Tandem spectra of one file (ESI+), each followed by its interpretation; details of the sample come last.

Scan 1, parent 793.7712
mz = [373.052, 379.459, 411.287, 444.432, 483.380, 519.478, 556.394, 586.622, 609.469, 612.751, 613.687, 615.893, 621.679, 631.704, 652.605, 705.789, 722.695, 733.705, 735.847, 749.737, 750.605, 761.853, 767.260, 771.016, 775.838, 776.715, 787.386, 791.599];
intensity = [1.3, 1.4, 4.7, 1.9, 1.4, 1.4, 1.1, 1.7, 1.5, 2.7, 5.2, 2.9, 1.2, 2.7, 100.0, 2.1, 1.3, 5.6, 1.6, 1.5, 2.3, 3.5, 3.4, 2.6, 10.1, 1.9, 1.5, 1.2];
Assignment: Ion formula probably C50H101N2O4+. A better scan would help confirm this. Much of the strong signal is not assigned to this ion. Retention time: 72.9 min.

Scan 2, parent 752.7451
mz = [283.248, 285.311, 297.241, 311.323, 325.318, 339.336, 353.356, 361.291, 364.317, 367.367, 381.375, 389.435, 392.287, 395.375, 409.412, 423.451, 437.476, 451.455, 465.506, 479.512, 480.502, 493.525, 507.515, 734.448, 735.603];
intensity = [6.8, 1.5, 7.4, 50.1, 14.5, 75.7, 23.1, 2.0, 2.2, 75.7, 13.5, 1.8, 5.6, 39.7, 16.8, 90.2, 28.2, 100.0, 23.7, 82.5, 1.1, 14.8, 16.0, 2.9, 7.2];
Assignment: Ion formula probably C48H98NO4+. A better scan would help confirm this. Much of the strong signal is not assigned to this ion. Retention time: 72.8 min.

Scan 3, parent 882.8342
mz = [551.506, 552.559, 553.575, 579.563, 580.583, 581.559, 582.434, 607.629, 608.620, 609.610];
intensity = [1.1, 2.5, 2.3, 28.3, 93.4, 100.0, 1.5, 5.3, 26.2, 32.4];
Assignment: Composition C55H110NO6+; not identified further. What was isolated is the M+2 isotope of that ion. Retention time: 72.8 min.

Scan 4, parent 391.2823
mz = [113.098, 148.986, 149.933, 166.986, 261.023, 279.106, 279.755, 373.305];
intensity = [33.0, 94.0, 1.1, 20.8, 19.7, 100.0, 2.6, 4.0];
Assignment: Ion formula probably C24H39O4+. Much of the strong signal is not assigned to this ion. Retention time: 72.8 min.

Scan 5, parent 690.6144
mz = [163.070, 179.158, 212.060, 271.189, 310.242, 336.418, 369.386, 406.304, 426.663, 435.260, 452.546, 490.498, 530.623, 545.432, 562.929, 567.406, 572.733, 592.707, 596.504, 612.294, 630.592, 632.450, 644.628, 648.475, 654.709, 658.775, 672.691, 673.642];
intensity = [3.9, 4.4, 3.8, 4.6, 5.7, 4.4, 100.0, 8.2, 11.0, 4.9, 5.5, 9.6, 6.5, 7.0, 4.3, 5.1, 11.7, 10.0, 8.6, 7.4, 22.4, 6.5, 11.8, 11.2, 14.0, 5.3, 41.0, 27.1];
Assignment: Ion formula probably C47H80NO2+. A better scan would help confirm this. Retention time: 72.4 min.

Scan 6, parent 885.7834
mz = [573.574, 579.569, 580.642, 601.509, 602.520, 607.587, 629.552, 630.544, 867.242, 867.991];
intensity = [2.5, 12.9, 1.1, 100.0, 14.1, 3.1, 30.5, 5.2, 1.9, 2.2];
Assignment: Composition C55H106NaO6+; not identified further. A better scan would help confirm this. Retention time: 73.0 min.

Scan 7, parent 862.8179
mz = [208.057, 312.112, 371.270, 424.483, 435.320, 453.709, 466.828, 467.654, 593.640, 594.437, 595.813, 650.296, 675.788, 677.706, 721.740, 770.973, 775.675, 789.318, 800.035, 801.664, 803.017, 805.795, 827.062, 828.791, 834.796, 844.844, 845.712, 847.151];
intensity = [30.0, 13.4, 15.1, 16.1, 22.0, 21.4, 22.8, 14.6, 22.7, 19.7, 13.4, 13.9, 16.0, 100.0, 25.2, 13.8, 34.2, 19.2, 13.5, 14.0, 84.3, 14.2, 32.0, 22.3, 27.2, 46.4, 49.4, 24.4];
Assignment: Ion formula probably C55H108NO5+. Retention time: 72.7 min.

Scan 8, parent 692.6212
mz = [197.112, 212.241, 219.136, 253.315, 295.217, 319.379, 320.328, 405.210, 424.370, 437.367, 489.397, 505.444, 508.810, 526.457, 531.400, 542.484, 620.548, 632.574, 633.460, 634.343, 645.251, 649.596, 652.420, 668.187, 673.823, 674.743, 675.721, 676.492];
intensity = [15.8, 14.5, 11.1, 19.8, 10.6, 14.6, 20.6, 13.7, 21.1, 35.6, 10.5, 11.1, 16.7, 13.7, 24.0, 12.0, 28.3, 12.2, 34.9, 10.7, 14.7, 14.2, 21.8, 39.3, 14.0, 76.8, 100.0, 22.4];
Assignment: Ion formula probably C47H80NO2+. What was isolated is the M+2 isotope of that ion. Retention time: 72.5 min.

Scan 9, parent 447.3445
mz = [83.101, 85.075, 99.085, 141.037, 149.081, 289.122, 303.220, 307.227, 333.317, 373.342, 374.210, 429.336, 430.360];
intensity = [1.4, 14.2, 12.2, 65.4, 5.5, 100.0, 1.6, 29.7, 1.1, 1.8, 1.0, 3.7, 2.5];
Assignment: Ion formula probably C28H47O4+. Much of the strong signal is not assigned to this ion. Retention time: 72.4 min.

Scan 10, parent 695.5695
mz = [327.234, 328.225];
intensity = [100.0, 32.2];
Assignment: Composition C47H76NaO2+; not identified further. A better scan would help confirm this. Retention time: 72.5 min.

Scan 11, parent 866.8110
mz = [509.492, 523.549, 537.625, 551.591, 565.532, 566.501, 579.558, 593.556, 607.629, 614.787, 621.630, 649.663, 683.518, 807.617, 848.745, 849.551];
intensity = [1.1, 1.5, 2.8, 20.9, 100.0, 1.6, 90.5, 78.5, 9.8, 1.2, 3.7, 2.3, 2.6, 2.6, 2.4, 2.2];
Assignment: Ion formula probably C54H108NO6+. Retention time: 72.5 min.

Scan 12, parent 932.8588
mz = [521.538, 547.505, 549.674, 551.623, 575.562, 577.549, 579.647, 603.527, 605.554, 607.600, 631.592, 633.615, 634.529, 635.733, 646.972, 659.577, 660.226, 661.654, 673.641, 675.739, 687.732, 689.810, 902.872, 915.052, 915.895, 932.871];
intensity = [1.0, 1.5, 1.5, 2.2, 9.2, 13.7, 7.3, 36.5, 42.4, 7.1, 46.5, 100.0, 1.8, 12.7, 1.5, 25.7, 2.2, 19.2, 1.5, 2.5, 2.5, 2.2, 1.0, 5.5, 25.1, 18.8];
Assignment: Likely formula C59H110O6 ([M+NH4]+, ion C59H114NO6+). Retention time: 72.9 min.

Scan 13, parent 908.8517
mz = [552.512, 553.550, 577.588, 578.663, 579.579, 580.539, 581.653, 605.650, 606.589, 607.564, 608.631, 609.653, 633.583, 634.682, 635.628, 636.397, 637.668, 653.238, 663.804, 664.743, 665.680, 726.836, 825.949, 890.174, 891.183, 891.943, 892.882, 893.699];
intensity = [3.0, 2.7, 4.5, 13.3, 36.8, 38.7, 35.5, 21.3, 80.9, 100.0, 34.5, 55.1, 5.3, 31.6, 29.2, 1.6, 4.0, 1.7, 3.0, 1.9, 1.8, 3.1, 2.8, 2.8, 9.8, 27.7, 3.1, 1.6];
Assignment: Ion formula probably C57H112NO6+. What was isolated is the M+2 isotope of that ion. Retention time: 72.9 min.

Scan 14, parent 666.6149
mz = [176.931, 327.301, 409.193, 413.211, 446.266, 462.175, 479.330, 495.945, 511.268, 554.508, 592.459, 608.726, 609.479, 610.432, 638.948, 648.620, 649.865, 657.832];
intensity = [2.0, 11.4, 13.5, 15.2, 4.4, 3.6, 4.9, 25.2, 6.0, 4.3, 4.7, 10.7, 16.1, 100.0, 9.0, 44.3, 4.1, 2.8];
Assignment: Ion formula probably C45H80NO2+. A better scan would help confirm this. Retention time: 72.9 min.

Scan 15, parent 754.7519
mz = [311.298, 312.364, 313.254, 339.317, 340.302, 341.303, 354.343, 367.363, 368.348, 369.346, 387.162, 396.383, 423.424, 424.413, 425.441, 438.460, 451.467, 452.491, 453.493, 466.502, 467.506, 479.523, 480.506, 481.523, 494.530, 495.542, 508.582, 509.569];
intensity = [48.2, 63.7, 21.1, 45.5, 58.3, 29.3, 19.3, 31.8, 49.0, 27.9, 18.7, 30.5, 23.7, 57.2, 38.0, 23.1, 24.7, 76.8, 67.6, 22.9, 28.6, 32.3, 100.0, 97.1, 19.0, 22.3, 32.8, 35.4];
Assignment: Ion formula probably C48H98NO4+. What was isolated is the M+2 isotope of that ion. Retention time: 72.8 min.

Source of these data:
Organism or sample type: Mus musculus
MS platform: LTQ Orbitrap Velos
Strain: C57BL/6J
Time: 4 days
Extract: MPLEx chloroform/methanol, lipid phase
Material: brain cortex
Method: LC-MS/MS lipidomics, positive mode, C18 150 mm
Treatment: wild-type West Nile virus
Data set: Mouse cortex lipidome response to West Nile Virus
Keywords: omics, lipidomics, WNV
